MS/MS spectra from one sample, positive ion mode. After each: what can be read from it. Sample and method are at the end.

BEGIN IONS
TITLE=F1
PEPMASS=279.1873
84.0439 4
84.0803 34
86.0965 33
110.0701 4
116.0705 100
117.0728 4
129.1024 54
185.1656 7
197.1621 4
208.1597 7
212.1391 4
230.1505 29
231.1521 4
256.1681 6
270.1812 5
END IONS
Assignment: Ion formula probably C19H23N2+. A better scan would help confirm this. Some main peaks are unassigned, so the spectrum may be mixed. Observed at 2.2 min.

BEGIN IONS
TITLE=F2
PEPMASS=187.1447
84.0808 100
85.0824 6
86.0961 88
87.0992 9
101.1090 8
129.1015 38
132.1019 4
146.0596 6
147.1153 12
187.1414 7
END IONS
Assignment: Ion C9H19N2O2+, likely [M+H]+ of C9H18N2O2; structure open. Observed at 2.2 min.
Annotated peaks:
- 132.1019: C6H14NO2+
- 129.1015: C6H13N2O+
- 86.0961: C5H12N+
- 84.0808: C5H10N+

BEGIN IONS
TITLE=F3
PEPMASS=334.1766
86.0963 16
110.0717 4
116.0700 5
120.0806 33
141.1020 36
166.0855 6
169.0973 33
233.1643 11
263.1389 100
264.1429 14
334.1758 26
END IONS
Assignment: Likely Ala-Pro-Phe, CC(N)C(=O)N1CCCC1C(=O)NC(Cc1ccccc1)C(=O)O or a close isomer (C17H23N3O4, [M+H]+). Likely class: Polypeptides. Observed at 2.2 min.
Possible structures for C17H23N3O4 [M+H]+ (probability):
- Ala-Pro-Phe, CC(N)C(=O)N1CCCC1C(=O)NC(Cc1ccccc1)C(=O)O (0.74)
- something else (0.26)
Annotated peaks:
- 334.1758: C17H24N3O4+ precursor
- 263.1389: C14H19N2O3+
- 233.1643: C14H21N2O+
- 169.0973: C8H13N2O2+
- 166.0855: C9H12NO2+
- 141.1020: C7H13N2O+
- 120.0806: C8H10N+
- 116.0700: C5H10NO2+
- 110.0717: C5H8N3+
- 86.0963: C5H12N+

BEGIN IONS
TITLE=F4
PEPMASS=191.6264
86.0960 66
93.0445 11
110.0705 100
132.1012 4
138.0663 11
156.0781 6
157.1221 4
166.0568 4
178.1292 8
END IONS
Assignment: No confident formula. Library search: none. Observed at 2.2 min.

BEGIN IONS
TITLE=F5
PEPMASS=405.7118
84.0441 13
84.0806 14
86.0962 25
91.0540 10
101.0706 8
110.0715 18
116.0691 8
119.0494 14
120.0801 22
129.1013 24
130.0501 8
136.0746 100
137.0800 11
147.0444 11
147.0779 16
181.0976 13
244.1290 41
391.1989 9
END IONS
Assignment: Small ions: 130.0501 C5H8NO3+, 101.0706 C4H9N2O+, 91.0540 C7H7+, 86.0962 C5H12N+, 84.0806 C5H10N+, 84.0441 C4H6NO+. Possible markers: 86.0962 (leucine or isoleucine immonium). No confident formula. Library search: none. Observed at 2.2 min.

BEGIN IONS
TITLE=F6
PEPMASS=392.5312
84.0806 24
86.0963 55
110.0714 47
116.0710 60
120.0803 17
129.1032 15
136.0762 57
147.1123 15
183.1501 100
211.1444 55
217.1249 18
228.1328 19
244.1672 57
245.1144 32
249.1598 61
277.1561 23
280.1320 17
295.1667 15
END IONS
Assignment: Small ions: 147.1123 C6H15N2O2+, 129.1032 C6H13N2O+, 120.0803 C8H10N+, 116.0710 C5H10NO2+, 86.0963 C5H12N+, 84.0806 C5H10N+. Possible markers: 120.0803 (phenylalanine immonium), 86.0963 (leucine or isoleucine immonium), 84.0806 (lysine or pipecolate immonium). No confident formula. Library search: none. Observed at 2.2 min.

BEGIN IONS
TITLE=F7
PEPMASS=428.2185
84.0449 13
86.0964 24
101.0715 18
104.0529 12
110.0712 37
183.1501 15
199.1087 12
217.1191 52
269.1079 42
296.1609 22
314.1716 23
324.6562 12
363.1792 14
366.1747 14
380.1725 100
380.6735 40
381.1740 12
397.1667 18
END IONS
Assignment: Small ions: 101.0715 C4H9N2O+, 86.0964 C5H12N+, 84.0449 C4H6NO+. Possible markers: 86.0964 (leucine or isoleucine immonium). No confident formula. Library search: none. Observed at 2.2 min.

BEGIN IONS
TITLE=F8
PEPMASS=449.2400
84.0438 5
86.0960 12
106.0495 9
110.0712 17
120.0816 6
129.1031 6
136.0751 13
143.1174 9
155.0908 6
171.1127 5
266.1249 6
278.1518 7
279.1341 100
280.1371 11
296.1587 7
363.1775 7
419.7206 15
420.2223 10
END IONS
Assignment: Ion C22H33N4O6+, likely [M+H]+ of C22H32N4O6; structure open. Observed at 2.3 min.
Annotated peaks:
- 363.1775: C20H27O6+
- 296.1587: C14H22N3O4+
- 279.1341: C14H19N2O4+
- 171.1127: C8H15N2O2+
- 143.1174: C7H15N2O+
- 136.0751: C8H10NO+
- 129.1031: C6H13N2O+
- 120.0816: C8H10N+
- 110.0712: C5H8N3+
- 106.0495: C3H8NO3+
- 86.0960: C5H12N+
- 84.0438: C4H6NO+

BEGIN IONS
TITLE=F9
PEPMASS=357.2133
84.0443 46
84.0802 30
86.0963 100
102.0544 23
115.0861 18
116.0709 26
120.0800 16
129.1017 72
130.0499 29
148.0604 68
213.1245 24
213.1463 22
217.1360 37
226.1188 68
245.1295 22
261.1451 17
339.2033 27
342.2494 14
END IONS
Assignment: Ion C16H29N4O5+, likely [M+H]+ of C16H28N4O5; structure open. Observed at 2.3 min.
Annotated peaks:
- 339.2033: C16H27N4O4+
- 261.1451: C11H21N2O5+
- 245.1295: C14H17N2O2+
- 226.1188: C10H16N3O3+
- 213.1245: C10H17N2O3+
- 148.0604: C5H10NO4+
- 130.0499: C5H8NO3+
- 129.1017: C6H13N2O+
- 120.0800: C8H10N+
- 116.0709: C5H10NO2+
- 115.0861: C5H11N2O+
- 102.0544: C4H8NO2+
- 86.0963: C5H12N+
- 84.0802: C5H10N+
- 84.0443: C4H6NO+

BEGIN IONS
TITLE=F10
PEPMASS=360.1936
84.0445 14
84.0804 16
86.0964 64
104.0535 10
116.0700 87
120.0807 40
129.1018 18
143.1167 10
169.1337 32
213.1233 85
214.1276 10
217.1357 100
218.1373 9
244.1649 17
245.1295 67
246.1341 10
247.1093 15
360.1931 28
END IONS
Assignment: Ion C19H26N3O4+, likely [M+H]+ of C19H25N3O4; structure open. A better scan would help confirm this. Observed at 2.3 min.
Possible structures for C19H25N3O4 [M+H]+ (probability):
- Phe-Pro-Pro, NC(Cc1ccccc1)C(=O)N1CCCC1C(=O)N1CCCC1C(=O)O (0.31)
- Pro-Phe-Pro, O=C(NC(Cc1ccccc1)C(=O)N1CCCC1C(=O)O)C1CCCN1 (0.08)
- something else (0.61)
Annotated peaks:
- 360.1931: C19H26N3O4+ precursor
- 247.1093: C13H15N2O3+
- 245.1295: C14H17N2O2+
- 244.1649: C11H22N3O3+
- 213.1233: C10H17N2O3+
- 169.1337: C9H17N2O+
- 143.1167: C7H15N2O+
- 129.1018: C6H13N2O+
- 120.0807: C8H10N+
- 116.0700: C5H10NO2+
- 86.0964: C5H12N+
- 84.0804: C5H10N+
- 84.0445: C4H6NO+

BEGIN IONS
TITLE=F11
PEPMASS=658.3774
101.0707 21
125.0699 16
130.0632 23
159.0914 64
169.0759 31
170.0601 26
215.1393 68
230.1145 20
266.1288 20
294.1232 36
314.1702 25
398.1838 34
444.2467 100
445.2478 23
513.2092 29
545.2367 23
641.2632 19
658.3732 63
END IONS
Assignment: Ion formula probably C29H52N7O10+. A better scan would help confirm this. Observed at 2.3 min.
Annotated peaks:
- 658.3732: C29H52N7O10+ precursor
- 513.2092: C21H31N5O10+•
- 444.2467: C19H34N5O7+
- 398.1838: C19H28NO8+
- 294.1232: C17H16N3O2+
- 266.1288: C16H16N3O+
- 215.1393: C10H19N2O3+
- 170.0601: C11H8NO+
- 169.0759: C11H9N2+
- 159.0914: C10H11N2+
- 101.0707: C4H9N2O+

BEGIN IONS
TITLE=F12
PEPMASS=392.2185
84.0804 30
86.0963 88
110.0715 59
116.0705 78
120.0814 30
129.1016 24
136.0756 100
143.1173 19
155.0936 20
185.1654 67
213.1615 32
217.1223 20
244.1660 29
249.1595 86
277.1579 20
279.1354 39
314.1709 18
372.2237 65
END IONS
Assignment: Ion C20H30N3O5+, likely [M+H]+ of C20H29N3O5; structure open. Likely class: Carboxylic acids and derivatives. A better scan would help confirm this. Observed at 2.3 min.
Possible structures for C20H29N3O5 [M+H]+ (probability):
- Leu-Tyr-Pro, CC(C)CC(N)C(=O)NC(Cc1ccc(O)cc1)C(=O)N1CCCC1C(=O)O (0.16)
- Ile-Tyr-Pro, CCC(C)C(N)C(=O)NC(Cc1ccc(O)cc1)C(=O)N1CCCC1C(=O)O (0.09)
- something else (0.75)
Annotated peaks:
- 314.1709: C14H24N3O5+
- 279.1354: C14H19N2O4+
- 277.1579: C18H19N3+•
- 249.1595: C14H21N2O2+
- 244.1660: C11H22N3O3+
- 217.1223: C14H17O2+
- 185.1654: C10H21N2O+
- 143.1173: C7H15N2O+
- 136.0756: C8H10NO+
- 129.1016: C6H13N2O+
- 120.0814: C8H10N+
- 116.0705: C5H10NO2+
- 110.0715: C5H8N3+
- 86.0963: C5H12N+
- 84.0804: C5H10N+

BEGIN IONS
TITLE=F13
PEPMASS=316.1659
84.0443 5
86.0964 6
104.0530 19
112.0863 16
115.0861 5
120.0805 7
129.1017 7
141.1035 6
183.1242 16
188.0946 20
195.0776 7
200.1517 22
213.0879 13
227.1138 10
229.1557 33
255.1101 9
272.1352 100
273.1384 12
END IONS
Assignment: Small ions: 141.1035 C7H13N2O+, 120.0805 C8H10N+, 115.0861 C5H11N2O+, 86.0964 C5H12N+, 84.0443 C4H6NO+. No confident formula. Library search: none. Observed at 2.3 min.

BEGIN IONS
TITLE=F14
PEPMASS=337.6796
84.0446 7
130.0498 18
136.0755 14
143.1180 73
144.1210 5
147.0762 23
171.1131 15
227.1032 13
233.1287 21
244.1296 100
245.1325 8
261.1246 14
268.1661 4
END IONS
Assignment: Small ions: 130.0498 C5H8NO3+, 84.0446 C4H6NO+. No confident formula. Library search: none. Observed at 2.3 min.

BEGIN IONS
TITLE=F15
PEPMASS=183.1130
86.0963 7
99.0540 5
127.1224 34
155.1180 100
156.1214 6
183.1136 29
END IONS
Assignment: Ion C9H15N2O2+, likely [M+H]+ of C9H14N2O2; structure open. Observed at 2.3 min.
Possible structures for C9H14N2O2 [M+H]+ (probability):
- Cyclo(dehydroala-Leu), C=C1NC(=O)C(CC(C)C)NC1=O (0.25)
- Brevibactin B, CC=C1NC(=O)C(C(C)C)NC1=O (0.04)
- something else (0.71)
Annotated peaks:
- 183.1136: C9H15N2O2+ precursor
- 155.1180: C8H15N2O+
- 127.1224: C7H15N2+
- 86.0963: C5H12N+

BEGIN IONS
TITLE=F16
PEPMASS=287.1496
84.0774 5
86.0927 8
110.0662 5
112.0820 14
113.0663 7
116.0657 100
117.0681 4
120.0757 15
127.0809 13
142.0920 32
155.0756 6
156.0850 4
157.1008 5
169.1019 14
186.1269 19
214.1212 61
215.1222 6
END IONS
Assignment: Ion formula probably C14H23O6+. This spectrum alone may not be enough to confirm it. Some main peaks are unassigned, so the spectrum may be mixed. Observed at 2.3 min.

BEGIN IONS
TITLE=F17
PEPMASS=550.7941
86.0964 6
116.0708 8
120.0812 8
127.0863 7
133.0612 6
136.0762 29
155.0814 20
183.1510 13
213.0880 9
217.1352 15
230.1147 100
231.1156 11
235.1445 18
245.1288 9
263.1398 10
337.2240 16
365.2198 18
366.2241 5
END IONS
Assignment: Small ions: 120.0812 C8H10N+, 116.0708 C5H10NO2+, 86.0964 C5H12N+. No confident formula. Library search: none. Observed at 2.7 min.

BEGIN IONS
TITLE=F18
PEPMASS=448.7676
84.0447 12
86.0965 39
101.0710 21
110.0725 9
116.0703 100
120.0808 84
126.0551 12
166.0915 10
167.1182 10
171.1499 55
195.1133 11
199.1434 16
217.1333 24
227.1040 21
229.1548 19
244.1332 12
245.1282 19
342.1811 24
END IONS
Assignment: Small ions: 171.1499 C9H19N2O+, 120.0808 C8H10N+, 116.0703 C5H10NO2+, 101.0710 C4H9N2O+, 86.0965 C5H12N+, 84.0447 C4H6NO+. Possible markers: 120.0808 (phenylalanine immonium), 86.0965 (leucine or isoleucine immonium). No confident formula. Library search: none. Observed at 2.7 min.

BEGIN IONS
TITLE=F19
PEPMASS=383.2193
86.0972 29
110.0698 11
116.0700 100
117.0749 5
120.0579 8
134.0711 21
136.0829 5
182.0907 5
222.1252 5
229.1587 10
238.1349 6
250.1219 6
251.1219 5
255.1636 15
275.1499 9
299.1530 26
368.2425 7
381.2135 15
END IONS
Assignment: Small ions: 116.0700 C5H10NO2+, 86.0972 C5H12N+. Possible markers: 86.0972 (leucine or isoleucine immonium). No confident formula. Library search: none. Observed at 2.7 min.

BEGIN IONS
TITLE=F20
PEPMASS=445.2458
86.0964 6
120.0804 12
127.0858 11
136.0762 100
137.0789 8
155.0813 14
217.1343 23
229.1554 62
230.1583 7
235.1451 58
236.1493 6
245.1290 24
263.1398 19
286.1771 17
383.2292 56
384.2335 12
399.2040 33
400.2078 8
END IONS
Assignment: Neutral losses: C2H6O to 399.2040. Small ions: 120.0804 C8H10N+, 86.0964 C5H12N+. No confident formula. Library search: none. Observed at 2.8 min.

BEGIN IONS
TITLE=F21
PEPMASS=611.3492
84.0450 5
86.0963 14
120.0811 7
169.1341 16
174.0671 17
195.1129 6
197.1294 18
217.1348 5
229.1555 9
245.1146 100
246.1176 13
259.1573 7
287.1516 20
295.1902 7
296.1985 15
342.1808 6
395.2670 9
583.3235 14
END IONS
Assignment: Small ions: 120.0811 C8H10N+, 86.0963 C5H12N+, 84.0450 C4H6NO+. No confident formula. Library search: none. Observed at 2.8 min.

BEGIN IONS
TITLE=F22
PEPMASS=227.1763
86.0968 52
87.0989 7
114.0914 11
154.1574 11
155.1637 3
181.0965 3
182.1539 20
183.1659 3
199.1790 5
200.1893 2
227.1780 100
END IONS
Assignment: Neutral losses: CH3NO to 182.1539. Small ions: 86.0968 C5H12N+. Possible markers: 86.0968 (leucine or isoleucine immonium). Ranked ion formulas (unconfirmed): C12H23N2O2+ 0.25. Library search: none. Observed at 2.8 min.

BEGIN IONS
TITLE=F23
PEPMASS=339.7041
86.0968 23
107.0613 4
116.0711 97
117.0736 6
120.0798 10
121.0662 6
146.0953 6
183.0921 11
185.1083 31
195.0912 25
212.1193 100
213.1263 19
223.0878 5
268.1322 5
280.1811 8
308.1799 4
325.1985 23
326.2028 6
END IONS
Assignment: Small ions: 116.0711 C5H10NO2+, 86.0968 C5H12N+. Possible markers: 86.0968 (leucine or isoleucine immonium). No confident formula. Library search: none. Observed at 2.9 min.

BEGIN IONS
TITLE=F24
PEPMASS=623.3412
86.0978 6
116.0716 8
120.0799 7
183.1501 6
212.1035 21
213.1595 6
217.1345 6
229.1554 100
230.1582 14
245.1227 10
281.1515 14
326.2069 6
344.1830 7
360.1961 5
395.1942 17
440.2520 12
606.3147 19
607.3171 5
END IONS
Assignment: Ion C29H47N6O9+, likely [M+H]+ of C29H46N6O9; structure open. Observed at 2.9 min.
Annotated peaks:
- 606.3147: C29H44N5O9+
- 395.1942: C18H27N4O6+
- 360.1961: C12H30N3O9+
- 326.2069: C16H28N3O4+
- 245.1227: C9H17N4O4+
- 229.1554: C11H21N2O3+
- 217.1345: C13H17N2O+
- 213.1595: C11H21N2O2+
- 212.1035: C9H14N3O3+
- 183.1501: C10H19N2O+
- 120.0799: C8H10N+
- 116.0716: C5H10NO2+

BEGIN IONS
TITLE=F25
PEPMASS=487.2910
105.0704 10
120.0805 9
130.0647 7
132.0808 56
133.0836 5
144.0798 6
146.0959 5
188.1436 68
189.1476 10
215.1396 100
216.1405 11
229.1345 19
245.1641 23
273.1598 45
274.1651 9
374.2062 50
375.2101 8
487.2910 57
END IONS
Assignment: Ion C26H39N4O5+, likely [M+H]+ of C26H38N4O5; structure open. Observed at 2.9 min.
Annotated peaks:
- 487.2910: C26H39N4O5+ precursor
- 374.2062: C20H28N3O4+
- 273.1598: C16H21N2O2+
- 245.1641: C15H21N2O+
- 229.1345: C14H17N2O+
- 215.1396: C10H19N2O3+
- 188.1436: C13H18N+
- 146.0959: C10H12N+
- 144.0798: C10H10N+
- 132.0808: C9H10N+
- 130.0647: C9H8N+
- 120.0805: C8H10N+
- 105.0704: C8H9+

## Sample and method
Study organism: Homo sapiens
Acquired on: maXis
Extract: SPE, 100% methanol elution
Material: culture supernatant
Medium: tryptic soy broth
Setting: anaerobic
Strain: Bacteroides sp. 2 1 22
Method: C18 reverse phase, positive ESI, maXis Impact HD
Title: HMP cultures full set
Keywords: bacteria, cultures, gut
Repository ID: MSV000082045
